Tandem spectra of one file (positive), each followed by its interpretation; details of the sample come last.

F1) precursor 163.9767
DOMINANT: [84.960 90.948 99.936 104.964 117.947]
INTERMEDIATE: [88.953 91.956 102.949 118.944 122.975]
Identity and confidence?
Reads as inorganic or metal-containing ion. (p = 0.80). RT 8.7 min.

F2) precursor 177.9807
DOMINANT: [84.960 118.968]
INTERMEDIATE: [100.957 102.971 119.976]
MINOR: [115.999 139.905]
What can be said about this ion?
Reads as inorganic or metal-containing ion. (p = 0.80). RT 8.6 min.

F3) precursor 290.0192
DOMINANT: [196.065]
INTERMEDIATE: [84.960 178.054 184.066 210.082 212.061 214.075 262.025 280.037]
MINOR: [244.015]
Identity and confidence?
Likely calcium adduct ion: CaC8H12NO8+. (p = 0.66). RT 8.5 min.

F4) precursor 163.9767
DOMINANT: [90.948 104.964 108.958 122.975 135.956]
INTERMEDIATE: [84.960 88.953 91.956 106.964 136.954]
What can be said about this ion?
Reads as inorganic or metal-containing ion. (p = 0.80). RT 8.7 min.

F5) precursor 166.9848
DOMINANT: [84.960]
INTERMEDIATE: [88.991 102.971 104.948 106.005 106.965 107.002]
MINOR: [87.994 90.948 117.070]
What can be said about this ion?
Reads as inorganic or metal-containing ion. (p = 0.80). RT 8.6 min.

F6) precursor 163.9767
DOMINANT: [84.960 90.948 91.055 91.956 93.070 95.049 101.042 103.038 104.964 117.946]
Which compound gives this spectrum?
Reads as inorganic or metal-containing ion. A better scan would help confirm this. (p = 0.78). RT 8.4 min.

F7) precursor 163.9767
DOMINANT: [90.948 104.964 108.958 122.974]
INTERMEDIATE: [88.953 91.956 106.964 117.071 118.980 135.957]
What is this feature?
Reads as inorganic or metal-containing ion. (p = 0.80). RT 8.6 min.

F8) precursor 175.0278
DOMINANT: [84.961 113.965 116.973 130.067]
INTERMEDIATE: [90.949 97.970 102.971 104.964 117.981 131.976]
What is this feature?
Reads as inorganic or metal-containing ion. (p = 0.80). RT 8.5 min.

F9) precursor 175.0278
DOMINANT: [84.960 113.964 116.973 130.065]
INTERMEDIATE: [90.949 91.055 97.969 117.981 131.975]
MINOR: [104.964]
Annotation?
Reads as inorganic or metal-containing ion. (p = 0.80). RT 8.7 min.

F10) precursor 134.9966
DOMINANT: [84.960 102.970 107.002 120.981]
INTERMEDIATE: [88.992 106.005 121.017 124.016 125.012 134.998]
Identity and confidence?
Likely calcium adduct ion: CaC2H7O4+. (p = 0.91). RT 8.6 min.

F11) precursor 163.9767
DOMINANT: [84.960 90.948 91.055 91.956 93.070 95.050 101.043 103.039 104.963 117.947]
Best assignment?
Reads as inorganic or metal-containing ion. (p = 0.80). RT 8.4 min.

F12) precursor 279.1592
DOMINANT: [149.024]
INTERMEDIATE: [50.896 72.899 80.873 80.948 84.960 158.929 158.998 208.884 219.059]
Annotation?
Likely formula C16H22O4 ([M+H]+, ion C16H23O4+). Likely class: Benzene and substituted derivatives. (p = 0.97). RT 8.6 min.
Ranked candidates for C16H22O4 [M+H]+: 0.30 Dibutyl phthalate, CCCCOC(=O)c1ccccc1C(=O)OCCCC; 0.08 Diisobutyl phthalate, CC(C)COC(=O)c1ccccc1C(=O)OCC(C)C; 0.62 other
Peaks: 149.024: C8H5O3+

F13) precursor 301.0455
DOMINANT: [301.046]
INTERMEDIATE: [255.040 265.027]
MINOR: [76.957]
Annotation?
Likely formula C14H8N2O6 ([M+H]+, ion C14H9N2O6+). (p = 0.83). RT 8.7 min.
Ranked candidates for C14H8N2O6 [M+H]+: 0.38 Cinnabarinic acid, Nc1c(C(=O)O)c2nc3c(C(=O)O)cccc3oc-2cc1=O; 0.08 O=C(O)c1cc(=O)c2c(ccc3[nH]c(C(=O)O)cc(=O)c32)[nH]1; 0.06 O=C(O)c1c[nH]c2c(ccc3[nH]cc(C(=O)O)c(=O)c32)c1=O; 0.03 O=C(O)c1cc(=O)c2cc3[nH]c(C(=O)O)cc(=O)c3cc2[nH]1; 0.45 other
Peaks: 255.040: C13H7N2O4+; 301.046: precursor

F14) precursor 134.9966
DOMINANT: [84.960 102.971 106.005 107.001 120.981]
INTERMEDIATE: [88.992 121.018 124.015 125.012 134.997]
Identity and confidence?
Likely calcium adduct ion: CaC2H7O4+. (p = 0.91). RT 8.6 min.

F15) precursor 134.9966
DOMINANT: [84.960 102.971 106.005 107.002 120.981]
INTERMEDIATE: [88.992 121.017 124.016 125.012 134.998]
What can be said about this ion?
Likely calcium adduct ion: CaC2H7O4+. (p = 0.91). RT 8.7 min.

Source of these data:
MS platform: Thermo Fusion
Material: metabolite standards
Run type: standard
Dataset: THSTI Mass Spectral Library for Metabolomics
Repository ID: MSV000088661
